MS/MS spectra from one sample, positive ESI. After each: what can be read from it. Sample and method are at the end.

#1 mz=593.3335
very strong (> 60 %) at m/z 344.1729 [C19H24N2O4+•].
strong (25–60 %) at m/z 343.1656 [C19H23N2O4+].
medium (5–25 %) at m/z 285.1593 [C17H21N2O2+] 345.1765 468.2490 [C26H34N3O5+] 469.2553 593.3338 [C33H45N4O6+ (precursor)].
weak (≤ 5 %) at m/z 164.0706 271.1436.
Assignment: Likely formula C33H44N4O6 ([M+H]+, ion C33H45N4O6+). Likely class: Tetrapyrroles and derivatives. (p = 0.74). It comes off at 3.3 min.
Ranked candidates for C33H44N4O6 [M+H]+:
  CCC1=C(C)C(Cc2[nH]c(C=C3N=C(CC4NC(=O)C(C)C4CC)C(C)=C3CCC(=O)O)c(CCC(=O)O)c2C)NC1=O (in silico): 16%
  other: 84%

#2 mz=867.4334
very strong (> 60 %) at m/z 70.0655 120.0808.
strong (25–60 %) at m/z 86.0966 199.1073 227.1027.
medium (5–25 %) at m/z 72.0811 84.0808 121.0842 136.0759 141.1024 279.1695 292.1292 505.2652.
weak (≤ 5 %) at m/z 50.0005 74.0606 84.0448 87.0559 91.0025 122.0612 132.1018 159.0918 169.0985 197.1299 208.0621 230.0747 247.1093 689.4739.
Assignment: Small ions: 86.0966 C5H12N+, 84.0808 C5H10N+, 72.0811 C4H10N+, 70.0655 C4H8N+. Commonly read as 86.0966 (leucine or isoleucine immonium), 70.0655 (proline immonium), though other structures fit. It comes off at 3.2 min.

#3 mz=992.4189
very strong (> 60 %) at m/z 70.0655 [C4H8N+] 136.0758 [C8H10NO+].
strong (25–60 %) at m/z 72.0811 [C4H10N+] 86.0963 [C5H12N+] 159.0918 [C10H11N2+] 188.0709 [C11H10NO2+] 314.1494.
medium (5–25 %) at m/z 79.0928 84.0449 [C4H6NO+] 84.0808 [C5H10N+] 120.0811 120.9700 125.0708 [C6H9N2O+] 169.0760 [C11H9N2+] 170.0592 [C11H8NO+] 181.0497 [C9H9O4+] 181.0973 [C9H13N2O2+] 205.0967 [C11H13N2O2+] 208.8462 215.0813 [C12H11N2O2+] 219.8888 270.1233 [C15H16N3O2+] 285.1211 342.1426 431.1158 441.2120 906.3514.
weak (≤ 5 %) at m/z 78.8783 101.0709 [C4H9N2O+] 146.0600 [C9H8NO+].
Assignment: [M+H]+ of C50H57N9O13; probably Legumenin, CC(C)C1NC(=O)C2NC(=O)C(Cc3ccc(O)cc3)NC(=O)C3CCCN3C(=O)C3CC(Oc4ccc(cc4)CC(NC1=O)C(=O)NC(C(C)O)C(=O)NC(C(=O)O)Cc1cn2c2ccccc12)C(=O)N3 or a near isomer. (p = 0.90). It comes off at 3.2 min.
Ranked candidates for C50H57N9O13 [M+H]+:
  Legumenin, CC(C)C1NC(=O)C2NC(=O)C(Cc3ccc(O)cc3)NC(=O)C3CCCN3C(=O)C3CC(Oc4ccc(cc4)CC(NC1=O)C(=O)NC(C(C)O)C(=O)NC(C(=O)O)Cc1cn2c2ccccc12)C(=O)N3: 38%
  other: 62%

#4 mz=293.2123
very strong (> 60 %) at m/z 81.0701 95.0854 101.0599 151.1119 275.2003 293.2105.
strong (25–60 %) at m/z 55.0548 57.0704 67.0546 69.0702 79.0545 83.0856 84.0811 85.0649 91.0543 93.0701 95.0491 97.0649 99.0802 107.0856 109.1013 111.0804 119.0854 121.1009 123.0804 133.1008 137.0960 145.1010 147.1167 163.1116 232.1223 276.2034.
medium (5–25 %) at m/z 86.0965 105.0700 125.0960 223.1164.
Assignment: Small ions: 147.1167 C11H15+, 145.1010 C11H13+, 133.1008 C10H13+, 121.1009 C9H13+, 119.0854 C9H11+, 109.1013 C8H13+, 107.0856 C8H11+, 105.0700 C8H9+, 95.0854 C7H11+, 93.0701 C7H9+, 91.0543 C7H7+, 86.0965 C5H12N+, 84.0811 C5H10N+, 83.0856 C6H11+, 81.0701 C6H9+, 79.0545 C6H7+, 69.0702 C5H9+, 67.0546 C5H7+, 57.0704 C4H9+, 55.0548 C4H7+. Commonly read as 91.0543 (benzyl or tropylium), 86.0965 (leucine or isoleucine immonium), 84.0811 (lysine or pipecolate immonium), though other structures fit. It comes off at 3.2 min.

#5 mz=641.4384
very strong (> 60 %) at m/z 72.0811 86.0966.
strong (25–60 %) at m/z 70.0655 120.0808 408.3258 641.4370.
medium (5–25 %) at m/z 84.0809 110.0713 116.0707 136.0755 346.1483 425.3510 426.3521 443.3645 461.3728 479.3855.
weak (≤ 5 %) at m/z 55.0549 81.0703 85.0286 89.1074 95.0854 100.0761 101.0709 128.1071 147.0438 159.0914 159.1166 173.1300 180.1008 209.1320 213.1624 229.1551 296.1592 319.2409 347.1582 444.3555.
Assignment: Precursor loses C6H10O5 to 479.3855, C6H12O6 to 461.3728. Small ions: 116.0707 C5H10NO2+, 86.0966 C5H12N+, 84.0809 C5H10N+, 72.0811 C4H10N+, 70.0655 C4H8N+. Commonly read as 86.0966 (leucine or isoleucine immonium), 70.0655 (proline immonium), though other structures fit. It comes off at 3.2 min.

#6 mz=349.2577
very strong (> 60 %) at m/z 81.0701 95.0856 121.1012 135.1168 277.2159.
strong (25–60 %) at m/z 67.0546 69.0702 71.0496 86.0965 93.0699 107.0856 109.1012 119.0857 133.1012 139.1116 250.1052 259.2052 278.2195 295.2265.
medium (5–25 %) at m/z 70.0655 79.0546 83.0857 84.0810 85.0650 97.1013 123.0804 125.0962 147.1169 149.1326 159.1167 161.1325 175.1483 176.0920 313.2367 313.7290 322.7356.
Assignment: Precursor loses 2 H2O to 313.2367, 3 H2O to 295.2265. Small ions: 161.1325 C12H17+, 159.1167 C12H15+, 149.1326 C11H17+, 147.1169 C11H15+, 135.1168 C10H15+, 133.1012 C10H13+, 121.1012 C9H13+, 119.0857 C9H11+, 109.1012 C8H13+, 107.0856 C8H11+, 97.1013 C7H13+, 95.0856 C7H11+, 93.0699 C7H9+, 86.0965 C5H12N+, 84.0810 C5H10N+, 83.0857 C6H11+, 81.0701 C6H9+, 79.0546 C6H7+, 71.0496 C4H7O+, 70.0655 C4H8N+, 69.0702 C5H9+, 67.0546 C5H7+. Commonly read as 86.0965 (leucine or isoleucine immonium), 84.0810 (lysine or pipecolate immonium), 70.0655 (proline immonium), though other structures fit. It comes off at 3.1 min.

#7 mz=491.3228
very strong (> 60 %) at m/z 86.0966 [C5H12N+] 120.0808.
strong (25–60 %) at m/z 72.0811 [C4H10N+] 185.1649 [C10H21N2O+] 213.1599 [C11H21N2O2+] 279.1700 [C15H23N2O3+].
medium (5–25 %) at m/z 70.0655 [C4H8N+] 166.0863 [C9H12NO2+] 186.1686 233.1649 [C14H21N2O+] 280.1732.
weak (≤ 5 %) at m/z 84.0808 87.0997 121.0841 132.1018 199.1810 214.1633 261.1605 326.2438 [C17H32N3O3+].
Assignment: [M+H]+ of C26H42N4O5; a weak lead is CC(C)CC(N)C(=O)NC(CC(C)C)C(=O)NC(C(=O)NC(Cc1ccccc1)C(=O)O)C(C)C or something close to it. Likely class: Polypeptides. (p = 0.53). It comes off at 3.2 min.

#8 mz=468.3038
very strong (> 60 %) at m/z 110.0714 [C5H8N3+] 156.0769 [C6H10N3O2+] 468.3067 [C24H42N3O6+ (precursor)].
medium (5–25 %) at m/z 70.0654 [C4H8N+] 72.0811 [C4H10N+] 81.0702 [C6H9+] 84.0809 [C5H10N+] 86.0966 [C5H12N+] 109.1011 [C8H13+] 194.1177 [C11H16NO2+] 350.2067 [C18H28N3O4+] 422.3019 [C23H40N3O4+].
weak (≤ 5 %) at m/z 55.0548 67.0545 [C5H7+] 69.0702 93.0700 95.0606 [C5H7N2+] 95.0855 107.0855 111.0747 112.0872 [C5H10N3+] 116.0705 120.0806 125.0964 129.1021 130.0858 157.0809 173.1172 196.1331 237.1237 239.1395 368.2185 423.3051.
Assignment: Likely formula C24H41N3O6 ([M+H]+, ion C24H42N3O6+). (p = 0.72). It comes off at 3.1 min.

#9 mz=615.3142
very strong (> 60 %) at m/z 202.0838 [C10H13NNaO2+].
strong (25–60 %) at m/z 148.0733 [C7H11NNaO+] 190.0838 [C9H13NNaO2+] 313.1518 366.1536 615.3160 [C33H44N4NaO6+ (precursor)].
medium (5–25 %) at m/z 70.0654 [C4H8N+] 72.0811 [C4H10N+] 84.0807 [C5H10N+] 86.0966 [C5H12N+] 120.0811 146.0577 [C7H9NNaO+] 158.0940 [C9H13NNa+] 188.0688 [C9H11NNaO2+] 189.0759 203.0870 227.1559 [C15H19N2+] 279.1474 [C16H20N2NaO+] 281.1624 307.1401 315.1673 321.1569 322.1637 325.1519 327.1685 365.1477 367.1602 490.2312 491.2382 [C28H36NaO6+] 492.2448 [C26H35N3NaO5+].
weak (≤ 5 %) at m/z 134.0965 156.0784 255.1858 [C17H23N2+] 314.1554 323.1703 519.4193.
Assignment: [M+Na]+ of C33H44N4O6; best candidate, uncertain: Urobilinogen, CCC1=C(C)C(Cc2[nH]c(Cc3[nH]c(CC4NC(=O)C(C)=C4CC)c(C)c3CCC(=O)O)c(CCC(=O)O)c2C)NC1=O. Likely class: Tetrapyrroles and derivatives. (p = 0.64). It comes off at 3.3 min.
Ranked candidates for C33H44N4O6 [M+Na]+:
  Urobilinogen, CCC1=C(C)C(Cc2[nH]c(Cc3[nH]c(CC4NC(=O)C(C)=C4CC)c(C)c3CCC(=O)O)c(CCC(=O)O)c2C)NC1=O: 64%
  CCC1=C(C)C(Cc2[nH]c(Cc3[nH]c(CC4NC(=O)C(CC)=C4C)c(C)c3CCC(=O)O)c(CCC(=O)O)c2C)NC1=O: 4%
  other: 32%

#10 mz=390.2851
very strong (> 60 %) at m/z 104.0707 149.0235 [C8H5O3+].
medium (5–25 %) at m/z 57.0704 [C4H9+] 71.0859 [C5H11+] 86.0602 167.0341 [C8H7O4+] 204.1597 [C10H22NO3+] 276.1812 [C13H26NO5+] 390.2871 [C20H40NO6+ (precursor)].
weak (≤ 5 %) at m/z 58.0657 70.0655 84.0809 86.0966 105.0748 109.1012 163.0755 165.0547 313.1066 355.1180.
Assignment: Tentative composition C20H40NO6+. The call may need more than this one scan. (p = 0.54). It comes off at 3.3 min.

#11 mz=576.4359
very strong (> 60 %) at m/z 576.4372 [C33H58N3O5+ (precursor)].
strong (25–60 %) at m/z 86.0966 [C5H12N+] 100.0757 [C5H10NO+].
medium (5–25 %) at m/z 70.0655 [C4H8N+] 72.0810 [C4H10N+] 84.0809 [C5H10N+] 114.0916 [C6H12NO+] 116.0706 [C5H10NO2+] 120.0811 140.0702 [C7H10NO2+] 148.0755 [C9H10NO+] 166.0858 [C9H12NO2+] 171.1494 [C9H19N2O+] 188.1751 [C9H22N3O+] 311.1398 [C18H19N2O3+] 428.3179 [C27H42NO3+] 446.3261 [C27H44NO4+] 447.3316 452.2204 558.4258 [C33H56N3O4+].
weak (≤ 5 %) at m/z 69.0703 [C5H9+] 84.0443 [C4H6NO+] 108.0476 110.0710 [C5H8N3+] 112.0758 [C6H10NO+] 112.1114 [C7H14N+] 130.0860 132.1022 [C6H14NO2+] 136.0755 [C8H10NO+] 137.0594 [C8H9O2+] 164.0708 [C9H10NO2+] 173.1302 201.1241 [C9H17N2O3+] 229.1550 [C11H21N2O3+] 287.1382 [C16H19N2O3+] 313.1553 [C18H21N2O3+].
Assignment: Tentative composition C33H58N3O5+. (p = 0.66). It comes off at 3.2 min.
Ranked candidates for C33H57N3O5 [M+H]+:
  CC(=O)NCCCCNCCCNC(=O)CCC(C)C1CCC2C3C(O)CC4CC(O)CCC4(C)C3CC(=O)C12C (in silico): 12%
  other: 88%

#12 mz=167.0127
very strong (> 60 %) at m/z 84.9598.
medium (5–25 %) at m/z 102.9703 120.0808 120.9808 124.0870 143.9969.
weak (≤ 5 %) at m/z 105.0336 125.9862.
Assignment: Probably not a sample metabolite as such: calcium adduct ion, CaC5H7N2O2+. (p = 0.86). It comes off at 3.2 min.

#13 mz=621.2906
very strong (> 60 %) at m/z 86.0966 [C5H12N+] 166.0864 [C9H12NO2+] 311.1384 [C18H19N2O3+].
strong (25–60 %) at m/z 70.0655 [C4H8N+] 72.0810 [C4H10N+] 120.0811 140.0704 [C7H10NO2+] 148.0755 [C9H10NO+] 164.0707 [C9H10NO2+] 287.1378 [C16H19N2O3+] 312.1445 313.1526 337.1181 [C19H17N2O4+] 339.1334 [C19H19N2O4+] 436.2226 [C25H30N3O4+] 452.2171 [C25H30N3O5+].
medium (5–25 %) at m/z 84.0444 [C4H6NO+] 84.0810 [C5H10N+] 116.0705 [C5H10NO2+] 124.0758 [C7H10NO+] 132.1024 [C6H14NO2+] 136.0755 [C8H10NO+] 146.0599 [C9H8NO+] 159.0913 [C10H11N2+] 201.1231 [C9H17N2O3+] 273.1600 [C16H21N2O2+] 291.1696 [C16H23N2O3+] 297.1229 [C17H17N2O3+] 298.1313 338.1249 [C16H20NO7+] 437.2278 453.2218 462.2030 [C26H28N3O5+] 463.2033 [C30H27N2O3+] 478.1966 [C26H28N3O6+] 577.3000 [C32H41N4O6+].
Assignment: Likely formula C33H40N4O8 ([M+H]+, ion C33H41N4O8+). Likely class: Tetrapyrroles and derivatives. This scan alone may not settle the call. (p = 0.91). It comes off at 3.2 min.

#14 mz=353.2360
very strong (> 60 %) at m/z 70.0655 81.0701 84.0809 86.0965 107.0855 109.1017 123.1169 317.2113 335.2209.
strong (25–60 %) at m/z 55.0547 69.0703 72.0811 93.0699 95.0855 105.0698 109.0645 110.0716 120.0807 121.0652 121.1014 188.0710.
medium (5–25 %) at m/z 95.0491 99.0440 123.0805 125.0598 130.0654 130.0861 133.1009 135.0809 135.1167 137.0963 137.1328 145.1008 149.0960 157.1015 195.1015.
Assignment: Small ions: 145.1008 C11H13+, 137.1328 C10H17+, 135.1167 C10H15+, 135.0809 C9H11O+, 133.1009 C10H13+, 130.0654 C9H8N+, 123.1169 C9H15+, 121.1014 C9H13+, 109.1017 C8H13+, 107.0855 C8H11+, 105.0698 C8H9+, 95.0855 C7H11+, 93.0699 C7H9+, 86.0965 C5H12N+, 84.0809 C5H10N+, 81.0701 C6H9+, 72.0811 C4H10N+, 70.0655 C4H8N+, 69.0703 C5H9+, 55.0547 C4H7+. Commonly read as 130.0654 (indole methylene), 86.0965 (leucine or isoleucine immonium), 84.0809 (lysine or pipecolate immonium), though other structures fit. It comes off at 3.2 min.

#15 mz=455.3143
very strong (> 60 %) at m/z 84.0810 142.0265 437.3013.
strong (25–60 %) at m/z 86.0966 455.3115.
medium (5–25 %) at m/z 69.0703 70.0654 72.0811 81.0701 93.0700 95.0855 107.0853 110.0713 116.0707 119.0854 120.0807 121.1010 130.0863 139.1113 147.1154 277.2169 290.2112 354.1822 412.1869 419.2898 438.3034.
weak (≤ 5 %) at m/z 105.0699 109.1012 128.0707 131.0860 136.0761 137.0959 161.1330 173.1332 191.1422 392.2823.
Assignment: Small ions: 121.1010 C9H13+, 119.0854 C9H11+, 116.0707 C5H10NO2+, 107.0853 C8H11+, 95.0855 C7H11+, 93.0700 C7H9+, 86.0966 C5H12N+, 84.0810 C5H10N+, 81.0701 C6H9+, 72.0811 C4H10N+, 70.0654 C4H8N+, 69.0703 C5H9+. Commonly read as 86.0966 (leucine or isoleucine immonium), 84.0810 (lysine or pipecolate immonium), 70.0654 (proline immonium), though other structures fit. It comes off at 3.2 min.

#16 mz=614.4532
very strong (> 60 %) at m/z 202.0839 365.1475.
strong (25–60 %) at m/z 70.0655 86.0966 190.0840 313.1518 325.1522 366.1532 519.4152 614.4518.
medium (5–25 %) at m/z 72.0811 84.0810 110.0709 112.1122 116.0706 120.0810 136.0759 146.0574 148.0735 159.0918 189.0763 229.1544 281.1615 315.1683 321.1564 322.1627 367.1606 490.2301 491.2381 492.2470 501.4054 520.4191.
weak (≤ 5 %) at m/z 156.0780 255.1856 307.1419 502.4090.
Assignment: Small ions: 159.0918 C10H11N2+, 116.0706 C5H10NO2+, 112.1122 C7H14N+, 110.0709 C5H8N3+, 86.0966 C5H12N+, 84.0810 C5H10N+, 72.0811 C4H10N+, 70.0655 C4H8N+. Commonly read as 86.0966 (leucine or isoleucine immonium), 84.0810 (lysine or pipecolate immonium), 70.0655 (proline immonium), though other structures fit. It comes off at 3.2 min.

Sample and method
Organism or sample type: Mus musculus
Mass spectrometer: Q Exactive
Preparation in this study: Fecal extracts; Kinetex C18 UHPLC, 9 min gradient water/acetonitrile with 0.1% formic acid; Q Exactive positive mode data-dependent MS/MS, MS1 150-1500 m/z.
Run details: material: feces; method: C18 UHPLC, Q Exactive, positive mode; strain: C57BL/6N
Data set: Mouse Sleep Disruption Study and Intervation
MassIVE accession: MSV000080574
